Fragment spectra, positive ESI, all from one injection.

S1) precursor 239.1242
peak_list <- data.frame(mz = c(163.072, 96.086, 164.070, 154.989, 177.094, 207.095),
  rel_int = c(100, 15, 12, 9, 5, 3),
  assignment = c("C8H12NaO2+ (C3H8O2 lost)", NA, NA, NA, NA, NA))
Interpretation: Ion formula probably C11H20NaO4+. A better scan would help confirm this. Observed at 202 s.

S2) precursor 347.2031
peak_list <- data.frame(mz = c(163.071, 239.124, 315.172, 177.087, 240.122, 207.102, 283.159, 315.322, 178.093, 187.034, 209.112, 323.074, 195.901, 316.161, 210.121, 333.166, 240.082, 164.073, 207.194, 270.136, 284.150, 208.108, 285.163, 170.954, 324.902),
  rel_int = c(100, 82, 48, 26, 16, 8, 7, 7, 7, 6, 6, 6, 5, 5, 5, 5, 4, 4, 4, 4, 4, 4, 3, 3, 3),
  assignment = c("C5H11N2O4+ (C8H16N4O lost)", NA, NA, NA, NA, NA, NA, NA, NA, "C6H7N2O5+ (C7H20N4 lost)", NA, NA, NA, "C12H22N5O5+ (CH5N lost)", NA, NA, NA, NA, NA, NA, NA, NA, NA, NA, NA))
Interpretation: Tentatively COCNc1nc(N(COC)COC)nc(N(COC)COC)n1 (C13H26N6O5, [M+H]+). Observed at 204 s.
Possible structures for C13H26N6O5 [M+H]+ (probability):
- 66% COCNc1nc(N(COC)COC)nc(N(COC)COC)n1
- 34% not listed

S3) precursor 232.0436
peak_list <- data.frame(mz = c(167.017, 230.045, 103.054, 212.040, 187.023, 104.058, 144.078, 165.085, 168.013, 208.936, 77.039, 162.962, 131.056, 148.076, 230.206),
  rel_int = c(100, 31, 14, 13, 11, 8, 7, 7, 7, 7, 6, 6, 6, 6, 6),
  assignment = c(NA, NA, NA, NA, "C8H8FO2S+ (CH3NO lost)", NA, NA, NA, "C4H7FNO3S+ (C5H4 lost)", NA, NA, NA, NA, NA, NA))
Interpretation: The ion is C9H11FNO3S+. Likely class: Benzene and substituted derivatives. A better scan would help confirm this. Observed at 206 s.

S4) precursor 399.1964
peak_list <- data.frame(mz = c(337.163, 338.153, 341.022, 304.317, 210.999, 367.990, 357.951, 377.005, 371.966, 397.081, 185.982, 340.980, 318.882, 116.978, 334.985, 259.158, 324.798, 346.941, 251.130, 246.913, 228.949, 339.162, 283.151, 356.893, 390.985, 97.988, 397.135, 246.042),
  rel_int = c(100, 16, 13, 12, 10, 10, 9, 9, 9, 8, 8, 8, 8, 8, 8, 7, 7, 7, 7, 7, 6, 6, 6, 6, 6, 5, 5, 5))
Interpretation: The ion is C14H28N6NaO6+. This ion alone may not settle the call. Observed at 208 s.

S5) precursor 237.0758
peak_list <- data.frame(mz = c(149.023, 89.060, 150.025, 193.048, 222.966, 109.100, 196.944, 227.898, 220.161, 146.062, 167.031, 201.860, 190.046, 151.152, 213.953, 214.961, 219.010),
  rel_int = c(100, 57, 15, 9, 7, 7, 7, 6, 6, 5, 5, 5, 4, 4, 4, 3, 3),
  assignment = c("C8H5O3+ (C4H8O2 lost)", "C4H9O2+ (C8H4O3 lost)", NA, NA, NA, NA, NA, NA, NA, NA, NA, NA, NA, NA, NA, NA, NA))
Interpretation: Likely formula C12H12O5 ([M+H]+, ion C12H13O5+). A better scan would help confirm this. Observed at 208 s.

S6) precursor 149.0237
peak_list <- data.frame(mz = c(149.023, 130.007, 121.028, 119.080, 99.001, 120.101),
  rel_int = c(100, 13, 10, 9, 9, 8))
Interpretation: The ion is C8H5O3+. Observed at 209 s.

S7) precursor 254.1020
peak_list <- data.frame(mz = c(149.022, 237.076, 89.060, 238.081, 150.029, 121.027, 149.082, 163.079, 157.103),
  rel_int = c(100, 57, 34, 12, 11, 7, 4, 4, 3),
  assignment = c("C8H5O3+ (C4H11NO2 lost)", "C12H13O5+ (NH3 lost)", "C4H9O2+ (C8H7NO3 lost)", NA, NA, NA, NA, NA, NA))
Interpretation: Ion formula probably C12H16NO5+. A better scan would help confirm this. Observed at 211 s.

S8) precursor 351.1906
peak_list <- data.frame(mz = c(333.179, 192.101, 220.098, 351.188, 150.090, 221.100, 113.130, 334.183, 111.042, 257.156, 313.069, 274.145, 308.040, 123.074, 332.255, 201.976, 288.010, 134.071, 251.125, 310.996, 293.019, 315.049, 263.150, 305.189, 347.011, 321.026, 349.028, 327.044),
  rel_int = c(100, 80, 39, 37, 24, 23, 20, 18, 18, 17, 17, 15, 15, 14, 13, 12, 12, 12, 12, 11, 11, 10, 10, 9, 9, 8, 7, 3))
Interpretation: Ion formula probably C18H27N2O5+. A better scan would help confirm this. Observed at 212 s.

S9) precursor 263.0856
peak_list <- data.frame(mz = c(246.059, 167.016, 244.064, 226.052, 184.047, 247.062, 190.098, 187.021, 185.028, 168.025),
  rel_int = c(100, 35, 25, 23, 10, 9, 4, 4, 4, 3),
  assignment = c("C10H13FNO3S+ (NH3 lost)", "C8H7O2S+ (C2H9FN2O lost)", NA, NA, "C8H9FN2S+•", NA, NA, NA, NA, NA))
Interpretation: Likely 4-(2-acetamidoethyl)benzenesulfonyl fluoride, CC(=O)NCCc1ccc(S(=O)(=O)F)cc1 (C10H12FNO3S, [M+NH4]+). Likely class: Benzene and substituted derivatives. Observed at 212 s.
Possible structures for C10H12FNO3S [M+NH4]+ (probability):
- 74% 4-(2-acetamidoethyl)benzenesulfonyl fluoride, CC(=O)NCCc1ccc(S(=O)(=O)F)cc1
- 26% not listed

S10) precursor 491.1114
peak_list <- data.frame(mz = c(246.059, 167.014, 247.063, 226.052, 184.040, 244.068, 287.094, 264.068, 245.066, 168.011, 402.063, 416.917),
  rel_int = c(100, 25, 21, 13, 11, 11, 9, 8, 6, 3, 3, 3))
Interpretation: Tentatively 4-(2-acetamidoethyl)benzenesulfonyl fluoride, CC(=O)NCCc1ccc(S(=O)(=O)F)cc1 (C10H12FNO3S, [2M+H]+). This ion alone may not settle the call. Observed at 213 s.

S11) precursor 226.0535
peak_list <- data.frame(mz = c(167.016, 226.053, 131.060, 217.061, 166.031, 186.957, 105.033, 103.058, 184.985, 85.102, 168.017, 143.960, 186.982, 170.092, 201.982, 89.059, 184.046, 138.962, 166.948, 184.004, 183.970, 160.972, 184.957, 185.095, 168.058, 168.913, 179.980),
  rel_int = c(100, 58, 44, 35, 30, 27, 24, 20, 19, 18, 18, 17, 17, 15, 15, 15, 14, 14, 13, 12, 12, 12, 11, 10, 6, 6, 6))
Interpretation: Ion formula probably C10H12NO3S+. Some main peaks are unassigned, so the spectrum may be mixed. Observed at 213 s.

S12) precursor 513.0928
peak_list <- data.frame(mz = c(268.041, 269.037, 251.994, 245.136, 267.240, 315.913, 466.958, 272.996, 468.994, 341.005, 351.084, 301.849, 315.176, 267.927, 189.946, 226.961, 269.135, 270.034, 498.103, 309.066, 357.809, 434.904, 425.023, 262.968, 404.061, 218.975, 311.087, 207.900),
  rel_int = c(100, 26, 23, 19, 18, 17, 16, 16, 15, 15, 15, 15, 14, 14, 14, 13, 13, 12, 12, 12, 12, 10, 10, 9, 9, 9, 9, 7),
  assignment = c(NA, NA, NA, NA, NA, NA, NA, NA, NA, NA, NA, NA, "C18H24F2NNa+•", NA, NA, NA, NA, NA, NA, NA, NA, NA, "C15H15FN2NaO6S2+ (C5H9F lost)", NA, NA, NA, NA, NA))
Interpretation: Tentatively 4-(2-acetamidoethyl)benzenesulfonyl fluoride, CC(=O)NCCc1ccc(S(=O)(=O)F)cc1 (C10H12FNO3S, [2M+Na]+). This ion alone may not settle the call. Observed at 214 s.

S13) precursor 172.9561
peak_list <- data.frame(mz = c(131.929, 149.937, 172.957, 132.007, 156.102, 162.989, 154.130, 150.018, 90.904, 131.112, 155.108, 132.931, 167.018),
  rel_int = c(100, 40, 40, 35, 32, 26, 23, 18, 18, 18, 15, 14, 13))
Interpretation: Reads as inorganic or metal-containing ion. Observed at 215 s.

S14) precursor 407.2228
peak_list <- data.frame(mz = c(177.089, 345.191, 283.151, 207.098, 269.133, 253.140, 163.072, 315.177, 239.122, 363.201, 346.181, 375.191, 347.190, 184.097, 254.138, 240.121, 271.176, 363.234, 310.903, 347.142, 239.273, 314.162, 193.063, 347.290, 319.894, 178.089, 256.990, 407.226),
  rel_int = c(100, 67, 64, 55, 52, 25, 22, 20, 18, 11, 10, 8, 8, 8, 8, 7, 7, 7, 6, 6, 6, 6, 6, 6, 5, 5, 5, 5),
  assignment = c("C7H9N6+", NA, "C10H23N2O7+ (C5H8N4 lost)", NA, "C9H21N2O7+ (C6H10N4 lost)", "C9H21N2O6+ (C6H10N4O lost)", NA, "C12H23N6O4+ (C3H8O3 lost)", NA, NA, NA, NA, "C14H27N4O6+ (CH4N2O lost)", "C9H14NO3+", NA, NA, "C12H23N4O3+ (C3H8N2O4 lost)", "C14H31N6O5+ (CO2 lost)", NA, NA, NA, NA, NA, NA, NA, NA, NA, "precursor"))
Interpretation: Ion formula probably C15H31N6O7+. Observed at 216 s.
Possible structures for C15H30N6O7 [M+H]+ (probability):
- 26% COCOCN(COC)c1nc(N(CO)COC)nc(N(COC)COC)n1
- 74% not listed

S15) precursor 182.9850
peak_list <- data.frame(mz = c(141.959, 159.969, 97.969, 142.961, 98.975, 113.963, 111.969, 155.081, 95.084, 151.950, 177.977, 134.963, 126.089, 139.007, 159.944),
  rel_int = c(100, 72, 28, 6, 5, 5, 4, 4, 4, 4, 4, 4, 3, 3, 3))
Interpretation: Reads as inorganic or metal-containing ion. Observed at 218 s.

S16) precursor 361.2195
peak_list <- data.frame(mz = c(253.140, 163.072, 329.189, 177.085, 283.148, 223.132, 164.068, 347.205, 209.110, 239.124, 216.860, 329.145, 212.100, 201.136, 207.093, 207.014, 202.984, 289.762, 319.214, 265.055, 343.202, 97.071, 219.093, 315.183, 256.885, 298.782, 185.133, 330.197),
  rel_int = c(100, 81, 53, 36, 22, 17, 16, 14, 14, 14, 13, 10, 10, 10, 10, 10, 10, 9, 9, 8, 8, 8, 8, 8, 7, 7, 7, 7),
  assignment = c("C12H19N3O3+•", "C6H7N6+ (C8H22O5 lost)", NA, NA, NA, NA, NA, "C13H27N6O5+ (CH2 lost)", NA, NA, NA, NA, NA, NA, NA, NA, NA, NA, NA, NA, NA, NA, NA, NA, NA, NA, NA, NA))
Interpretation: Ion formula probably C14H29N6O5+. Observed at 221 s.

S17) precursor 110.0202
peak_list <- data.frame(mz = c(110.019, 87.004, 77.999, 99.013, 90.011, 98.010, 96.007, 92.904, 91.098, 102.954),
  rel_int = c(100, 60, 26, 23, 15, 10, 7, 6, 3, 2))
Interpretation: Likely magnesium adduct ion: MgC2H7O2Na+. A better scan would help confirm this. Observed at 225 s.

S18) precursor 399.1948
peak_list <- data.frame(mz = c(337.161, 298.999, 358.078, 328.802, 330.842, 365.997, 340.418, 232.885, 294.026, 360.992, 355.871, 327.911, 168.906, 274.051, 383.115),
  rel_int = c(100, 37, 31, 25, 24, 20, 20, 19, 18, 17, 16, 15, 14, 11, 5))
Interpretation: Ion formula probably C22H27N2O5+. A better scan would help confirm this. Some main peaks are unassigned, so the spectrum may be mixed. Observed at 233 s.

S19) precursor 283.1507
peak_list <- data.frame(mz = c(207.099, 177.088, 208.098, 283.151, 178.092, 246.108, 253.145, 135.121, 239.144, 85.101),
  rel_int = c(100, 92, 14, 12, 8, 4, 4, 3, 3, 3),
  assignment = c("C8H11N6O+ (C3H8O2 lost)", "C7H9N6+ (C4H10O3 lost)", NA, "precursor", NA, NA, NA, NA, NA, NA))
Interpretation: Ion formula probably C11H19N6O3+. Possibly formed in the source. Observed at 234 s.

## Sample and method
Organism or sample type: Homo sapiens
Acquired on: maXis
Study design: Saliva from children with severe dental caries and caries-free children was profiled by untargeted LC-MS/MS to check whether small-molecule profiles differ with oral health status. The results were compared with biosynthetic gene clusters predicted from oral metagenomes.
Sample metadata: clinical group: severe dental caries; extract: methanol-water (4:1); dentition stage: Mixed; method: C18 reverse phase, ESI positive, maXis; material: saliva
Study: Children Saliva
Tags: Saliva Childhood Caries Health
MassIVE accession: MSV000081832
